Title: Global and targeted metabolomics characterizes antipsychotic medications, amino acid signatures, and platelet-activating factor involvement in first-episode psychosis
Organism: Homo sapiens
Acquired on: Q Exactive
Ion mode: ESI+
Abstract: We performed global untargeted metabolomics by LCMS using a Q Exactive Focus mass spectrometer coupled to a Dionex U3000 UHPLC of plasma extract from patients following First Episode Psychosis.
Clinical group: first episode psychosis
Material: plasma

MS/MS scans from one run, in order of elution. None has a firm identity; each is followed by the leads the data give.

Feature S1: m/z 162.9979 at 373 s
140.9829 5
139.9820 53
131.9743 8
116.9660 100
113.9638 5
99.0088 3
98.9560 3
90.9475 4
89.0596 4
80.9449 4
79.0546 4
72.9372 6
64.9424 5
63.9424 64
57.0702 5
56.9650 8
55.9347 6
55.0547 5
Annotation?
Likely inorganic or metal-containing ion. Confidence 0.80.

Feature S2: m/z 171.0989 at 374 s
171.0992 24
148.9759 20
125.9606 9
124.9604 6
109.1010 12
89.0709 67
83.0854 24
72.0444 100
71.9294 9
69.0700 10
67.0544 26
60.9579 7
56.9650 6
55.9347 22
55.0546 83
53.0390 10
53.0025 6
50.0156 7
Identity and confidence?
Unassigned.

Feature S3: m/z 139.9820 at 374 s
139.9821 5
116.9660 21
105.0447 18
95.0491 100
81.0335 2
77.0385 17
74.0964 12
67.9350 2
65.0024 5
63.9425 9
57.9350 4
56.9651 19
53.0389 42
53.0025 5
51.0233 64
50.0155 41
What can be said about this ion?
Not annotated.

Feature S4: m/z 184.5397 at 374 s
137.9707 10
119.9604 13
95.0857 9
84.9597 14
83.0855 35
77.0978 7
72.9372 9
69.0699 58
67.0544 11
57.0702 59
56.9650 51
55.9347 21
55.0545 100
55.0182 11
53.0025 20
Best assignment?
Not annotated.

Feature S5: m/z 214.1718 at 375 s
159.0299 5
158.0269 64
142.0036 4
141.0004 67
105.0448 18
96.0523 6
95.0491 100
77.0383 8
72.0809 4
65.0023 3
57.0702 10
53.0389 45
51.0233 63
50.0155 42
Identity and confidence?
Not annotated.

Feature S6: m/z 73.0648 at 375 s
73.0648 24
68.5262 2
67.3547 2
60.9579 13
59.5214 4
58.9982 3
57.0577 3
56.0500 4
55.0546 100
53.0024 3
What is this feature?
Likely formula C4H8O ([M+H]+, ion C4H9O+). Confidence 0.95.
Structure candidates for C4H8O [M+H]+, most likely first: Tetrahydrofuran, C1CCOC1, p=34%; Butanone, CCC(C)=O, p=8%; 2-methylpropanal, CC(C)C=O, p=6%; Cyclobutanol, OC1CCC1, p=3%; not listed, p=49%
Annotated peaks: m/z 55.0546 C4H7+ (H2O lost); m/z 73.0648 C4H9O+ precursor

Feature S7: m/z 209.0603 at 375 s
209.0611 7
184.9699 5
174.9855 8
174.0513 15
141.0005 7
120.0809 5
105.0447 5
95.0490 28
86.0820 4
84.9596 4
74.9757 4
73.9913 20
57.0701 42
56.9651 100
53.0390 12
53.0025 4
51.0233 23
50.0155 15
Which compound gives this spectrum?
Ion formula probably C9H14NaO2S+. Another ion of the same compound would help confirm this. Some main peaks are unassigned, so the spectrum may be mixed.

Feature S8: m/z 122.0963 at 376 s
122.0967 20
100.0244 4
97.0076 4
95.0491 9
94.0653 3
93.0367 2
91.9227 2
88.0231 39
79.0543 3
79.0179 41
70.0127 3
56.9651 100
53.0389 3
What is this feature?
Ion formula probably C8H12N+. A better scan would help confirm this. Some main peaks are unassigned, so the spectrum may be mixed.

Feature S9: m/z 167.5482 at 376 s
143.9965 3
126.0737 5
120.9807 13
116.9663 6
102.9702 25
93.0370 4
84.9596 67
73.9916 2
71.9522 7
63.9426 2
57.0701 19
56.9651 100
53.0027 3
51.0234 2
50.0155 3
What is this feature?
Likely inorganic or metal-containing ion. Confidence 0.80.

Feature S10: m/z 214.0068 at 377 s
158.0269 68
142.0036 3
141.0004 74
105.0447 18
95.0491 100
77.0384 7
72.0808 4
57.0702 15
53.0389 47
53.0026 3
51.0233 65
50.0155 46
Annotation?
Unassigned.

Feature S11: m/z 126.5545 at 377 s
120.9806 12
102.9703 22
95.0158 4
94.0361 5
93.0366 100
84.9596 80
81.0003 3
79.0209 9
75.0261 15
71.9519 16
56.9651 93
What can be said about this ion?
Likely inorganic or metal-containing ion. Confidence 0.80.

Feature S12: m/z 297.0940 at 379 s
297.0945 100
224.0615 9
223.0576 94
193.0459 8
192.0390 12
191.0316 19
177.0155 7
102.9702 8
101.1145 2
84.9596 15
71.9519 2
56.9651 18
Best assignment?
Ion formula probably C12H18NaO7+. Confidence 0.74.
Annotated peaks: m/z 177.0155 C7H6NaO4+; m/z 191.0316 C8H8NaO4+; m/z 192.0390 C8H9NaO4+•; m/z 223.0576 C9H12NaO5+ (C3H6O2 lost); m/z 297.0945 C12H18NaO7+ precursor

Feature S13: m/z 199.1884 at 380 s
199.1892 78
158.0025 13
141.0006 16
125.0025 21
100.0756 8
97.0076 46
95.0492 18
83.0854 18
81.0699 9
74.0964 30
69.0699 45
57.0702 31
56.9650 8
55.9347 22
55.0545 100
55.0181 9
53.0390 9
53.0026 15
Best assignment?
Low-mass fragments fit 74.0964 C4H12N+.

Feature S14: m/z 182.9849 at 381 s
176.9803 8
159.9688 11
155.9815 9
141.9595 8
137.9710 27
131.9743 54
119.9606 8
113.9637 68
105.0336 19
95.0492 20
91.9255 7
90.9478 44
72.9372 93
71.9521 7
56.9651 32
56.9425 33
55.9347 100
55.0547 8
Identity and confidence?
Likely inorganic or metal-containing ion. Confidence 0.80.

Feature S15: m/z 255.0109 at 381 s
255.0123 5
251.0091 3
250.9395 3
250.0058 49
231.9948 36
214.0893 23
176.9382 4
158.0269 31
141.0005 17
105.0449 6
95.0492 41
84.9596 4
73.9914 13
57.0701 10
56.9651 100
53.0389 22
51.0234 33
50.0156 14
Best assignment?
Low-mass fragments fit 53.0389 C4H5+, 51.0234 C4H3+.
